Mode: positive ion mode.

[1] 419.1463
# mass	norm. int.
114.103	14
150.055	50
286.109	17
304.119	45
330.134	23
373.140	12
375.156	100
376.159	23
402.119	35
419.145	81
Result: Mass differences fit NH3 to 402.119, CO2 to 375.156. Small ions: 114.103 C5H12N3+. Tentative formulas, best first: C21H19N6O4+ (score 0.33, explains 71%). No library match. Observed at 28 s.

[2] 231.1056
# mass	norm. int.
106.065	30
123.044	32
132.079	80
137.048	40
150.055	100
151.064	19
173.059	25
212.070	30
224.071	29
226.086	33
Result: No confident formula. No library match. Observed at 29 s.

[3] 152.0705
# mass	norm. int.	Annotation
92.051	7
93.058	17	C6H7N+•
106.066	8	C7H8N+
108.082	3
124.075	20	C7H10NO+
137.047	100	C7H7NO2+•
138.048	7
152.071	68	precursor
Result: Tentatively Norepinephrine, NCC(O)c1ccc(O)c(O)c1 (C8H11NO3, [M+H-H2O]+). A better scan would help confirm this. (p = 0.61). Observed at 32 s.
Possible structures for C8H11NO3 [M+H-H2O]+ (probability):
- Norepinephrine, NCC(O)c1ccc(O)c(O)c1: 61%
- none of these: 39%

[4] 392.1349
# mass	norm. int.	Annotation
150.053	6	C6H9NNaO2+
207.064	11
272.093	2	C10H19NNaO4S+
330.134	19	C13H25NNaO5S+
331.138	5
344.112	8
362.126	19	C13H25NNaO7S+
363.133	3
374.124	3	C14H25NNaO7S+
392.135	100	precursor
Result: Ion C14H27NNaO8S+, likely [M+Na]+ of C14H27NO8S; structure open. This ion alone may not settle the call. (p = 0.82). Observed at 34 s.

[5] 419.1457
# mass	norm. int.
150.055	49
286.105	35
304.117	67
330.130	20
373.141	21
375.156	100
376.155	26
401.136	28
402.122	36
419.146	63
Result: Mass differences fit H2O to 401.136, CO2 to 375.156, CH2O2 to 373.141. No confident formula. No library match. Observed at 37 s.

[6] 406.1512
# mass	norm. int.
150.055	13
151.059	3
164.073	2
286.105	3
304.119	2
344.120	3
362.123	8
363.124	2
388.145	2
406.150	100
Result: Tentative composition C21H20N5O4+. Observed at 37 s.

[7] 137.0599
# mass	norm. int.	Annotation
65.038	8	C5H5+
91.055	100	C7H7+
92.060	6
119.049	15	C8H7O+
137.064	10
Result: Ion C8H9O2+, likely [M+H]+ of C8H8O2; structure open. (p = 0.82). Observed at 40 s.
Possible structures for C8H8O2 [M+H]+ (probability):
- 3,4-Dihydroxystyrene, C=Cc1ccc(O)c(O)c1: 16%
- 2-hydroxy-3-methylcyclohepta-2,4,6-trien-1-one, Cc1ccccc(=O)c1O: 4%
- 2'-Hydroxyacetophenone, CC(=O)c1ccccc1O: 3%
- Phenylacetic acid, O=C(O)Cc1ccccc1: 3%
- none of these: 74%

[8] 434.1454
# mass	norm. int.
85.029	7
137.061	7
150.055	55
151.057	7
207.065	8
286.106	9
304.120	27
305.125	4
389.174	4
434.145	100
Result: Small ions: 85.029 C4H5O2+. No confident formula. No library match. Observed at 41 s.

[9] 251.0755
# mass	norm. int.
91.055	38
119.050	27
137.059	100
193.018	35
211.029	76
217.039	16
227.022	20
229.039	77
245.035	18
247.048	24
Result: Small ions: 91.055 C7H7+. No confident formula. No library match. Observed at 42 s.

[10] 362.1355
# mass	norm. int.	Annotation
95.059	11
164.071	12	C9H10NO2+
197.093	5	C9H13N2O3+
242.096	8
258.124	10	C14H16N3O2+
270.087	100	C14H12N3O3+
271.093	21
288.097	11
302.118	40
Result: Ion C17H20N3O6+, likely [M+H]+ of C17H19N3O6; structure open. (p = 0.87). Observed at 65 s.
Possible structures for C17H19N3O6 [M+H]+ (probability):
- CON=C(C)c1cccc(Oc2nc(OC)cc(OC)n2)c1C(=O)OC: 18%
- COC(=O)CC1(C(=O)OC)NC(c2cccnc2)C2C(=O)N(C)C(=O)C21: 3%
- none of these: 79%

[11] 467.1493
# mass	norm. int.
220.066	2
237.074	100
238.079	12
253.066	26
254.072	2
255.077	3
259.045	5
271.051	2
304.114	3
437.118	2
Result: Tentative formulas, best first: C21H27N2O8S+ (score 0.09, explains 90%). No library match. Observed at 72 s.

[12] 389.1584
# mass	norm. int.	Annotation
193.086	32	C11H13O3+
205.057	6
219.062	100	C10H12NaO4+
220.067	23
239.022	5
245.072	6
257.034	6
Result: Tentative composition C19H26NaO7+. (p = 0.61). Observed at 94 s.

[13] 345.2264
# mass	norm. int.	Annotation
95.086	22	C7H11+
109.102	60	C8H13+
110.106	7
111.082	16
127.112	16	C8H15O+
137.096	28	C9H13O+
155.107	100	C9H15O2+
156.110	9
173.118	75	C9H17O3+
247.088	13
Result: Tentative composition C18H33O6+. (p = 0.57). Observed at 156 s.

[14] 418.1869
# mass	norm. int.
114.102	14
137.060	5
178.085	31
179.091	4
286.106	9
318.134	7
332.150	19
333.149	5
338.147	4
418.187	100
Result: Small ions: 137.060 C8H9O2+. No confident formula. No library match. Observed at 182 s.

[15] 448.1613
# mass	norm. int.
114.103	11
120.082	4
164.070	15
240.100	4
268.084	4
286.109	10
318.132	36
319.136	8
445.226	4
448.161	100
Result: Mass differences fit C6H10O5 to 286.109. Small ions: 114.103 C5H12N3+. No confident formula. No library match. Observed at 190 s.

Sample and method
Source given for the study: food metagenome
Mass spectrometer: maXis
Extract: ethanol-water
Method: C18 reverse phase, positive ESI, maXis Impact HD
Material: food
Dataset: GFOP - Food - Plate1-26;28
Keywords: Food, Global FoodOmics, GFOP, Beverage
